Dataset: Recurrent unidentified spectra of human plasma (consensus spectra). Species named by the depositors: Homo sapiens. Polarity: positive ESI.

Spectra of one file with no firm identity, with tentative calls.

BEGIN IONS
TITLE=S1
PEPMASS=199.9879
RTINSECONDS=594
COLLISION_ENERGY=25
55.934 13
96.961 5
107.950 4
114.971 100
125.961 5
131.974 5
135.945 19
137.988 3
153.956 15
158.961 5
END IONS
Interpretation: Likely inorganic or metal-containing ion. Estimated probability 0.80.

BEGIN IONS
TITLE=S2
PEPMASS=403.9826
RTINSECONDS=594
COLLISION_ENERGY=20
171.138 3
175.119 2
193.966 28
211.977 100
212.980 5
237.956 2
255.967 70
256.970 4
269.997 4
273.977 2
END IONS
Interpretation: Likely inorganic or metal-containing ion. Estimated probability 0.65.

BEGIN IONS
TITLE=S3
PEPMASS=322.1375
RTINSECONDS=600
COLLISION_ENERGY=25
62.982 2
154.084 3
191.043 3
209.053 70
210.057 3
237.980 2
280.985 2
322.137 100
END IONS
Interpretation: Ion C13H21N3NaO5+, likely [M+Na]+ of C13H21N3O5; structure open. Estimated probability 0.89.
Peaks: 191.043 C7H8N2NaO3+ (loss of C6H13NO2); 209.053 C7H10N2NaO4+ (loss of C6H11NO); 322.137 precursor

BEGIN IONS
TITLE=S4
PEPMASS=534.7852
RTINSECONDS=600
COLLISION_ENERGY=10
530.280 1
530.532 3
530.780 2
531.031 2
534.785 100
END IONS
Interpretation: Likely inorganic or metal-containing ion. Estimated probability 0.65.

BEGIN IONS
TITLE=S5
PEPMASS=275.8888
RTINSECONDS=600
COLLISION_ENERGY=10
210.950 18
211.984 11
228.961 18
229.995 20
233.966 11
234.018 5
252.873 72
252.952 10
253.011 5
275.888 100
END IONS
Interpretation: Likely inorganic or metal-containing ion. Estimated probability 0.80.

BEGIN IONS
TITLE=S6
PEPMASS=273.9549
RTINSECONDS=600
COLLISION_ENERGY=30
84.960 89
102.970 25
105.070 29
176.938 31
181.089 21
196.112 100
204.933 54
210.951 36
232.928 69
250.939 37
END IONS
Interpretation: Likely inorganic or metal-containing ion. Estimated probability 0.65.

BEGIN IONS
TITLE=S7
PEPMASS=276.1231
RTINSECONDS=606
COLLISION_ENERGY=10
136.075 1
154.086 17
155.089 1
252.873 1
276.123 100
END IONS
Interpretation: Tentatively 3-benzoyloxy-8-azabicyclo[3.2.1]octane-2-carboxylic acid, O=C(OC1CC2CCC(N2)C1C(=O)O)c1ccccc1 (C15H17NO4, [M+H]+). Class: Benzene and substituted derivatives. Estimated probability 0.53.
Peaks: 136.075 C8H10NO+ (loss of C7H8O3); 154.086 C8H12NO2+ (loss of C7H6O2); 276.123 precursor
Chance of each structure for C15H17NO4 [M+H]+: 3-benzoyloxy-8-azabicyclo[3.2.1]octane-2-carboxylic acid, O=C(OC1CC2CCC(N2)C1C(=O)O)c1ccccc1: 53%; something else: 47%

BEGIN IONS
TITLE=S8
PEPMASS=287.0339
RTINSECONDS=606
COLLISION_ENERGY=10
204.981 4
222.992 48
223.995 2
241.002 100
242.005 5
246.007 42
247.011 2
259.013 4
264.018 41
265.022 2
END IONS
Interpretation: Likely metal adduct ion. Estimated probability 0.58.

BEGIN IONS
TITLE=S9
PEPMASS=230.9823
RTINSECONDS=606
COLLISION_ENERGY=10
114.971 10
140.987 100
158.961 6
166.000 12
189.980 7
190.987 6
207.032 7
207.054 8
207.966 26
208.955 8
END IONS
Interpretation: Likely inorganic or metal-containing ion. Estimated probability 0.80.

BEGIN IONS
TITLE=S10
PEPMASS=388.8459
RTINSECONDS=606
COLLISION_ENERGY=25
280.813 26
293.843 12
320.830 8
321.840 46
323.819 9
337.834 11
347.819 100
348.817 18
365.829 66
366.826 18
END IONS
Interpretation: Likely inorganic or metal-containing ion. Estimated probability 0.80.

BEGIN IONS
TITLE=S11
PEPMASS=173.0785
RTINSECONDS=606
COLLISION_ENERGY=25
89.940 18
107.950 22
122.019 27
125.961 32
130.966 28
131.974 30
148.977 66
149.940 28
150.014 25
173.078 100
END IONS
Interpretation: Ion formula probably C6H14NaO4+. The call may need more than this one scan. Some main peaks are unassigned, so the spectrum may be mixed.

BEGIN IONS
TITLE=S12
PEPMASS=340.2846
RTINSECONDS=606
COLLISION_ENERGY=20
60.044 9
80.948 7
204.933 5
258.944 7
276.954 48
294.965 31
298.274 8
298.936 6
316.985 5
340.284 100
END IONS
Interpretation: Ion formula probably C20H38NO3+.

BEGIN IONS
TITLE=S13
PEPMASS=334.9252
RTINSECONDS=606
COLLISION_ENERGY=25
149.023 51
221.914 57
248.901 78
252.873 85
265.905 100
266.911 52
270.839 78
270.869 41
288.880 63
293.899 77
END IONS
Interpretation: Likely inorganic or metal-containing ion. Estimated probability 0.80.

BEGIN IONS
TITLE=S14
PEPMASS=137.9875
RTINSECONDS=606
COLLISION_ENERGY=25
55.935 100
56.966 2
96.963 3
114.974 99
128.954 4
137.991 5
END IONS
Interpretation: Likely inorganic or metal-containing ion. Estimated probability 0.80.

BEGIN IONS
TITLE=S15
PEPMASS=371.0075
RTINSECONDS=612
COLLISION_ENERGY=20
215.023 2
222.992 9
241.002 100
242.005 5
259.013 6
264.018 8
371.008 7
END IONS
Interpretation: Likely metal adduct ion. Estimated probability 0.71.

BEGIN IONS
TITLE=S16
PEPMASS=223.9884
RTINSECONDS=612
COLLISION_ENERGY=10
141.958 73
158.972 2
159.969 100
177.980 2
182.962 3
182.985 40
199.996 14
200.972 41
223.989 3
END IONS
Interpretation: Likely inorganic or metal-containing ion. Estimated probability 0.80.

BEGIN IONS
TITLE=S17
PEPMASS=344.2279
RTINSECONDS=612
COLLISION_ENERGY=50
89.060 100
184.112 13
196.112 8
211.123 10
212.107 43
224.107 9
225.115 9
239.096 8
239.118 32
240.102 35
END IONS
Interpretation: C14H30O8, seen as [M+NH4]+; assigned to heptaethylene glycol, OCCOCCOCCOCCOCCOCCOCCO. Some main peaks are unassigned, so the spectrum may be mixed.

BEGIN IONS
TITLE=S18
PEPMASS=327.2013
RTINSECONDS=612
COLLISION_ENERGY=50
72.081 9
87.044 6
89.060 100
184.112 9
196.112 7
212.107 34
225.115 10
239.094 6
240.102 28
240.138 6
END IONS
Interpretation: Tentatively heptaethylene glycol, OCCOCCOCCOCCOCCOCCOCCO (C14H30O8, [M+H]+). Estimated probability 0.62.
Peaks: 87.044 C4H7O2+; 89.060 C4H9O2+
Chance of each structure for C14H30O8 [M+H]+: heptaethylene glycol, OCCOCCOCCOCCOCCOCCOCCO: 62%; something else: 38%

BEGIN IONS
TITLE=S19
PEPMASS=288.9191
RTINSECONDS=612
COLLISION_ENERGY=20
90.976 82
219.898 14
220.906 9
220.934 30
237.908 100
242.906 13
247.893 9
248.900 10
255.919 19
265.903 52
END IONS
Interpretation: Likely inorganic or metal-containing ion. Estimated probability 0.80.

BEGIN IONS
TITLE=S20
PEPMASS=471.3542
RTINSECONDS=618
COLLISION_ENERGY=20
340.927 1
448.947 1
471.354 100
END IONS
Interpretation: Ion formula probably C24H47N4O5+. A better scan would help confirm this.

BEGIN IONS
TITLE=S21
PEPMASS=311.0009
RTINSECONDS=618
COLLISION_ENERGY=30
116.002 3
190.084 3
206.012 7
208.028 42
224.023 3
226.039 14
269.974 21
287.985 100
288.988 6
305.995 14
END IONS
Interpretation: Probably not a sample metabolite as such: calcium adduct ion, CaC10H11N2O5S+. Estimated probability 0.59.

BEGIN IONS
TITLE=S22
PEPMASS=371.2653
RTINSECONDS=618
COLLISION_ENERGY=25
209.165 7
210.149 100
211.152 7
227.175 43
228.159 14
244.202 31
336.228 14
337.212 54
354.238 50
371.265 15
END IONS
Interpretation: Likely N'-[6-[(6-amino-6-oxohexanoyl)amino]hexyl]hexanediamide, NC(=O)CCCCC(=O)NCCCCCCNC(=O)CCCCC(N)=O (C18H34N4O4, [M+H]+). Estimated probability 0.75.
Peaks: 209.165 C12H21N2O+ (loss of C6H14N2O3); 210.149 C12H20NO2+ (loss of C6H15N3O2); 227.175 C12H23N2O2+ (piece *CCCCCCNC(=O)CCCCC(N)=O); 228.159 C12H22NO3+ (loss of C6H13N3O); 244.202 C12H26N3O2+ (piece *NCCCCCCNC(=O)CCCCC(N)=O); 336.228 C18H30N3O3+ (loss of H2O + NH3); 354.238 C18H32N3O4+ (loss of NH3); 371.265 precursor
Chance of each structure for C18H34N4O4 [M+H]+: N'-[6-[(6-amino-6-oxohexanoyl)amino]hexyl]hexanediamide, NC(=O)CCCCC(=O)NCCCCCCNC(=O)CCCCC(N)=O: 75%; something else: 25%

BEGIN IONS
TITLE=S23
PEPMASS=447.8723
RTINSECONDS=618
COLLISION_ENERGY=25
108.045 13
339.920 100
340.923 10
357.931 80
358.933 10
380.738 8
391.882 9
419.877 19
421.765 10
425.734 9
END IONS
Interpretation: Likely inorganic or metal-containing ion. Estimated probability 0.65.

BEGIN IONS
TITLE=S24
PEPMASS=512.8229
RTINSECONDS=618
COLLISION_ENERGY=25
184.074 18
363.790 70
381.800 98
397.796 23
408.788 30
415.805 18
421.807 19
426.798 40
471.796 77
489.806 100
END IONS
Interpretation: Likely inorganic or metal-containing ion. Estimated probability 0.80.

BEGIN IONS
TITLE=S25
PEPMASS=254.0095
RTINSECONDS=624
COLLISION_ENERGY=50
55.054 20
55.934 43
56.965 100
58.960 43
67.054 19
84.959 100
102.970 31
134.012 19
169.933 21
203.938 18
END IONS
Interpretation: Ion formula C8H9NNaO5S+; adduct and structure open. A better scan would help confirm this. Some main peaks are unassigned, so the spectrum may be mixed.

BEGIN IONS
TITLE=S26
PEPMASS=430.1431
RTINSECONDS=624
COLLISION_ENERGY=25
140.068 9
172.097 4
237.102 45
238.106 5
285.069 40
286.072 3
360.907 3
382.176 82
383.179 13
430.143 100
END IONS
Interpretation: Ion C21H24N3O5S+, likely [M+H]+ of C21H23N3O5S; structure open. Estimated probability 0.79.
Peaks: 172.097 C8H14NO3+; 237.102 C15H13N2O+ (loss of C6H11NO4S); 285.069 C15H13N2O2S+ (loss of C6H11NO3); 382.176 C21H24N3O4+ (loss of OS); 430.143 precursor
Chance of each structure for C21H23N3O5S [M+H]+: O=C(O)COCCN1CCN(C2=Nc3ccc(O)cc3S(=O)c3ccccc32)CC1 (in silico): 17%; something else: 83%

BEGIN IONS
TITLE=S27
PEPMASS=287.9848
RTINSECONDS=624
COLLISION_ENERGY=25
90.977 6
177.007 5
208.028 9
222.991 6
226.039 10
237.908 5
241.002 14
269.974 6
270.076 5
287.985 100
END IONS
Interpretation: Likely metal adduct ion. Estimated probability 0.57.

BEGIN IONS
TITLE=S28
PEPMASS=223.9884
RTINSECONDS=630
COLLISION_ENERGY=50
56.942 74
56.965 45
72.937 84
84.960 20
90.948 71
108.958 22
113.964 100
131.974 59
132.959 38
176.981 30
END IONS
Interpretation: Likely inorganic or metal-containing ion. Estimated probability 0.80.

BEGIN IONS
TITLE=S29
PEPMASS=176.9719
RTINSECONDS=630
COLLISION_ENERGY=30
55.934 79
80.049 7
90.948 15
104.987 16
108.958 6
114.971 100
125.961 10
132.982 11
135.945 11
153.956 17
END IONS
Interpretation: Likely inorganic or metal-containing ion. Estimated probability 0.80.

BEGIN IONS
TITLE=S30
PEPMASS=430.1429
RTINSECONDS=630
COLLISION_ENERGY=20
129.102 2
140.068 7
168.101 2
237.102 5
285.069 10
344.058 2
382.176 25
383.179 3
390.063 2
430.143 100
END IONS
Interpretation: Ion C21H24N3O5S+, likely [M+H]+ of C21H23N3O5S; structure open. Estimated probability 0.78.
Peaks: 129.102 C6H13N2O+; 168.101 C9H14NO2+; 237.102 C15H13N2O+ (loss of C6H11NO4S); 285.069 C15H13N2O2S+ (loss of C6H11NO3); 344.058 C17H14NO5S+ (loss of C4H10N2); 382.176 C21H24N3O4+ (loss of OS); 430.143 precursor
Chance of each structure for C21H23N3O5S [M+H]+: O=C(O)COCCN1CCN(C2=Nc3ccc(O)cc3S(=O)c3ccccc32)CC1 (in silico): 17%; something else: 83%
